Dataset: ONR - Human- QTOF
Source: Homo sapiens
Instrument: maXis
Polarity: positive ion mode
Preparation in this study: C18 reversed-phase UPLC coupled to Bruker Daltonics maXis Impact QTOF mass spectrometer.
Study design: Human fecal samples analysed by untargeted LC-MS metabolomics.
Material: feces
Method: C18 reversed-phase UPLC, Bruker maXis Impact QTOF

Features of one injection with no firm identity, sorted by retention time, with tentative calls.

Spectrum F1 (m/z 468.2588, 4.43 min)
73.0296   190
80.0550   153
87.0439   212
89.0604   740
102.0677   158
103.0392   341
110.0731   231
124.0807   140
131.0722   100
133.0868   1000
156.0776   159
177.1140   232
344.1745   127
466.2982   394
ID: By mass alone: 103.0392 C4H7O3+, 89.0604 C4H9O2+, 87.0439 C4H7O2+, 73.0296 C3H5O2+. Possible markers: 89.0604 (polyethylene glycol unit).

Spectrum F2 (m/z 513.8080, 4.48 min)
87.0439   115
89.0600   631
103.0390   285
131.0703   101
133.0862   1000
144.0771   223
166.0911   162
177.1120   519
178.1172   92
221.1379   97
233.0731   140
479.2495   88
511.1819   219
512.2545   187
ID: By mass alone: 103.0390 C4H7O3+, 89.0600 C4H9O2+, 87.0439 C4H7O2+. Possible markers: 89.0600 (polyethylene glycol unit).

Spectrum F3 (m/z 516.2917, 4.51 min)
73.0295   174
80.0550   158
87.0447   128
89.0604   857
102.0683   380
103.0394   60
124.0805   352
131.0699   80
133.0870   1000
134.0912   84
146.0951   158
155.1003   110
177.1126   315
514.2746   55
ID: By mass alone: 103.0394 C4H7O3+, 89.0604 C4H9O2+, 87.0447 C4H7O2+, 73.0295 C3H5O2+. Possible markers: 89.0604 (polyethylene glycol unit).

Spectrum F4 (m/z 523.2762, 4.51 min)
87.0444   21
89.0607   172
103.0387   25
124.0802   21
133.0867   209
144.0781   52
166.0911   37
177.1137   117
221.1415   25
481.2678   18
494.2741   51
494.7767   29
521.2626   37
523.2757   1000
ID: By mass alone: 103.0387 C4H7O3+, 89.0607 C4H9O2+, 87.0444 C4H7O2+. Possible markers: 89.0607 (polyethylene glycol unit).

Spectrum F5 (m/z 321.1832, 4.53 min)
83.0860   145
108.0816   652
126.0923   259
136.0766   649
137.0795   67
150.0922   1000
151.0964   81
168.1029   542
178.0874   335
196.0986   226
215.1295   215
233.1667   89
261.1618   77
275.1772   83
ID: Best ion formula, uncertain: C17H25N2O4+. A better scan would help confirm this. Confidence 0.73.
Assigned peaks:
  m/z 83.0860 C6H11+
  m/z 108.0816 C7H10N+
  m/z 126.0923 C7H12NO+
  m/z 136.0766 C8H10NO+
  m/z 150.0922 C9H12NO+
  m/z 168.1029 C9H14NO2+
  m/z 178.0874 C10H12NO2+
  m/z 215.1295 C14H17NO+•
  m/z 261.1618 C15H21N2O2+
  m/z 275.1772 C16H23N2O2+

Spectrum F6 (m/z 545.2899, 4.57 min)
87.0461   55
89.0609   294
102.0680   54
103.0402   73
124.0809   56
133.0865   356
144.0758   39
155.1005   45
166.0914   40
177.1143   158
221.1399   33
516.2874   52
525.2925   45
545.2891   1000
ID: By mass alone: 144.0758 C5H10N3O2+, 133.0865 C6H13O3+, 89.0609 C4H9O2+. Possible markers: 133.0865 (polyethylene glycol unit), 89.0609 (polyethylene glycol unit).

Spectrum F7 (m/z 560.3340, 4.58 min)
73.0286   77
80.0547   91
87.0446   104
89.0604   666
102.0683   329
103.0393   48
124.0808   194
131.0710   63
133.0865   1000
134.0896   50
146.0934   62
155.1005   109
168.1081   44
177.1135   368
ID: By mass alone: 133.0865 C6H13O3+, 131.0710 C6H11O3+, 89.0604 C4H9O2+, 87.0446 C4H7O2+, 73.0286 C3H5O2+. Possible markers: 133.0865 (polyethylene glycol unit), 89.0604 (polyethylene glycol unit).

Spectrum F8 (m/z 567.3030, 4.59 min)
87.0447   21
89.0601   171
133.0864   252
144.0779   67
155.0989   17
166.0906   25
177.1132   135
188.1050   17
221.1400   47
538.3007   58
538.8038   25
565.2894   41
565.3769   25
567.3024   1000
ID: By mass alone: 89.0601 C4H9O2+, 87.0447 C4H7O2+. Possible markers: 89.0601 (polyethylene glycol unit).

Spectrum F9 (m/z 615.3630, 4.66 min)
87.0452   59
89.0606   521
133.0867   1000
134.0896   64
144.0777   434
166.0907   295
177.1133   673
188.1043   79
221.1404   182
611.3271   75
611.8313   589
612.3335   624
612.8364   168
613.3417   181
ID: By mass alone: 89.0606 C4H9O2+, 87.0452 C4H7O2+. Possible markers: 89.0606 (polyethylene glycol unit).

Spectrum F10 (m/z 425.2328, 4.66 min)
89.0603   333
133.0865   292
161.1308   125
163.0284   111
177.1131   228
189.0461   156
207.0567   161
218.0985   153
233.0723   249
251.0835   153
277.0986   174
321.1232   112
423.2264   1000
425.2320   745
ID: By mass alone: 133.0865 C6H13O3+, 89.0603 C4H9O2+. Possible markers: 133.0865 (polyethylene glycol unit), 89.0603 (polyethylene glycol unit).

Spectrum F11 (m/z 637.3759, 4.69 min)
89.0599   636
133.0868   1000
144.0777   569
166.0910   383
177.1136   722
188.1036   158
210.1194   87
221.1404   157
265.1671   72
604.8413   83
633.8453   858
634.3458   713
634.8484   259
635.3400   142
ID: By mass alone: 89.0599 C4H9O2+. Possible markers: 89.0599 (polyethylene glycol unit).

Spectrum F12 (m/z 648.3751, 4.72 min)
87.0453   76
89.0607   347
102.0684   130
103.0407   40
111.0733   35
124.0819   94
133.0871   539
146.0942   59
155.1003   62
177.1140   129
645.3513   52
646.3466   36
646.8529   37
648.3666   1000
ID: By mass alone: 89.0607 C4H9O2+, 87.0453 C4H7O2+. Possible markers: 89.0607 (polyethylene glycol unit).

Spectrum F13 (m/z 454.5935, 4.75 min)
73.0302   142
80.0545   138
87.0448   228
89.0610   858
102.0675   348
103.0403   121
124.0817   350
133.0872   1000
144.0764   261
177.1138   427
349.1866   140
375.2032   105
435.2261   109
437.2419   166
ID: By mass alone: 89.0610 C4H9O2+, 87.0448 C4H7O2+. Possible markers: 89.0610 (polyethylene glycol unit).

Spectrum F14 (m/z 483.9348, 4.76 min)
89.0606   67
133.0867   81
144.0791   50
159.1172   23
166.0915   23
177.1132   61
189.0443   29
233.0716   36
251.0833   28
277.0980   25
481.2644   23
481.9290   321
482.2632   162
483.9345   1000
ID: By mass alone: 159.1172 C12H15+, 89.0606 C4H9O2+. Possible markers: 89.0606 (polyethylene glycol unit).

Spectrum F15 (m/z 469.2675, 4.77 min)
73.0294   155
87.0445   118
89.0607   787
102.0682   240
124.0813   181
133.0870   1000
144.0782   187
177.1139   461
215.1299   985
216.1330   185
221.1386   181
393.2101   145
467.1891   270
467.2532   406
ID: By mass alone: 89.0607 C4H9O2+, 87.0445 C4H7O2+, 73.0294 C3H5O2+. Possible markers: 89.0607 (polyethylene glycol unit).

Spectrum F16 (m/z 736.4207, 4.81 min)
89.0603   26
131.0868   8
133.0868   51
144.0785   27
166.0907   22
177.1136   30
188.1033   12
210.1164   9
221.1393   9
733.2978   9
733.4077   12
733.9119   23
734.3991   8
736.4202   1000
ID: By mass alone: 131.0868 C10H11+, 89.0603 C4H9O2+. Possible markers: 89.0603 (polyethylene glycol unit).

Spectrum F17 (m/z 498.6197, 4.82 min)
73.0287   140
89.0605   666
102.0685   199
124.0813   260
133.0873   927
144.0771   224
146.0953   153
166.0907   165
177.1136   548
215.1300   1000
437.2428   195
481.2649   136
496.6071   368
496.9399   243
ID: By mass alone: 89.0605 C4H9O2+, 73.0287 C3H5O2+. Possible markers: 89.0605 (polyethylene glycol unit).

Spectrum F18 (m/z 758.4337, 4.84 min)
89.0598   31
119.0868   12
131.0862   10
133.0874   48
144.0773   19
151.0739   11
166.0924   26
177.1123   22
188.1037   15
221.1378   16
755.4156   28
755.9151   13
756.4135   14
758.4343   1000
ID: By mass alone: 131.0862 C10H11+, 119.0868 C9H11+, 89.0598 C4H9O2+. Possible markers: 89.0598 (polyethylene glycol unit).

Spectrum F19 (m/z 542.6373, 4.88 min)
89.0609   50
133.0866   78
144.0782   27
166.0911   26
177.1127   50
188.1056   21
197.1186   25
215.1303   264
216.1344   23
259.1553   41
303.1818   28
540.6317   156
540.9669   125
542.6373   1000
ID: By mass alone: 133.0866 C6H13O3+, 89.0609 C4H9O2+. Possible markers: 133.0866 (polyethylene glycol unit), 89.0609 (polyethylene glycol unit).

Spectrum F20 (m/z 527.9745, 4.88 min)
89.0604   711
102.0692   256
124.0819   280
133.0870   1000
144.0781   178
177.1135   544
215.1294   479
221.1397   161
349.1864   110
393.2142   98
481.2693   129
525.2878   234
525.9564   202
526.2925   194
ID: By mass alone: 89.0604 C4H9O2+. Possible markers: 89.0604 (polyethylene glycol unit).

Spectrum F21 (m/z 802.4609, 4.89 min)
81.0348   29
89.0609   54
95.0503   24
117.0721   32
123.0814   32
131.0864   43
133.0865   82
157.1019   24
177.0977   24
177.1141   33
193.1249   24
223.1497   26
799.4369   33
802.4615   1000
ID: By mass alone: 157.1019 C12H13+, 133.0865 C6H13O3+, 131.0864 C10H11+, 123.0814 C8H11O+, 95.0503 C6H7O+, 89.0609 C4H9O2+, 81.0348 C5H5O+. Possible markers: 133.0865 (polyethylene glycol unit), 89.0609 (polyethylene glycol unit).

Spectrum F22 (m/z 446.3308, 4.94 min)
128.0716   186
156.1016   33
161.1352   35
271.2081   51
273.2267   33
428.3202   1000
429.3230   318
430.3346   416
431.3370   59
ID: Losses from the precursor: H2O to 428.3202. By mass alone: 128.0716 C6H10NO2+.

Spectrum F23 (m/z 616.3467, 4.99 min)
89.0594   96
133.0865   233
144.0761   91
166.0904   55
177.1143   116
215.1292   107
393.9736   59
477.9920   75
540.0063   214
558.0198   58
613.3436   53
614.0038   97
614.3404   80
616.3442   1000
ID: By mass alone: 133.0865 C6H13O3+, 89.0594 C4H9O2+. Possible markers: 133.0865 (polyethylene glycol unit), 89.0594 (polyethylene glycol unit).

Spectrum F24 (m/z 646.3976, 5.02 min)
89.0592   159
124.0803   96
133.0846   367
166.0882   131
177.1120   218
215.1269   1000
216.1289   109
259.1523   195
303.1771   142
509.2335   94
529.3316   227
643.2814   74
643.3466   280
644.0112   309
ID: Best ion formula, uncertain: C29H60NO14+. The call may need more than this one scan. Confidence 0.59.
Assigned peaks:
  m/z 89.0592 C4H9O2+
  m/z 133.0846 C6H13O3+
  m/z 177.1120 C8H17O4+
  m/z 215.1269 C11H19O4+
  m/z 259.1523 C13H23O5+

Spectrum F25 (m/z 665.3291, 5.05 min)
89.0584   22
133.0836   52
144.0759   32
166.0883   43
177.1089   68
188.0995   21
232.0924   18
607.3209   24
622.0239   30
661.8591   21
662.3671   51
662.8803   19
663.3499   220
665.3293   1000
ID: By mass alone: 144.0759 C5H10N3O2+, 89.0584 C4H9O2+.

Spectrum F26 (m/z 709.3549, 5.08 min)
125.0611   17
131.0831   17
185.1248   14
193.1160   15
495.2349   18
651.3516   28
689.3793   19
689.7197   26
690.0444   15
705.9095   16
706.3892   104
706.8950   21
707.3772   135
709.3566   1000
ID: Not annotated.

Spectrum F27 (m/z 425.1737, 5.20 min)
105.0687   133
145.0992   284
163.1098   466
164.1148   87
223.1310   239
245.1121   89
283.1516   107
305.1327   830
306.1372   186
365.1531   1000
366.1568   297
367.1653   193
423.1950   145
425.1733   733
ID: Losses from the precursor: C2H4O2 to 365.1531.

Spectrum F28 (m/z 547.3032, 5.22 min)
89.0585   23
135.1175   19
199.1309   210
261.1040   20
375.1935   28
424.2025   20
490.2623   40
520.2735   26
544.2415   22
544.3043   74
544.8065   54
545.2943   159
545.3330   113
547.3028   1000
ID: By mass alone: 135.1175 C10H15+, 89.0585 C4H9O2+.

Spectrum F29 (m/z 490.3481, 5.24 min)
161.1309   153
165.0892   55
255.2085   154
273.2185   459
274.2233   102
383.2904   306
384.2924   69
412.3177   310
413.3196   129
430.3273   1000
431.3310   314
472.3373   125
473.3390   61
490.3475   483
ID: Losses from the precursor: H2O to 472.3373, C2H4O2 to 430.3273.
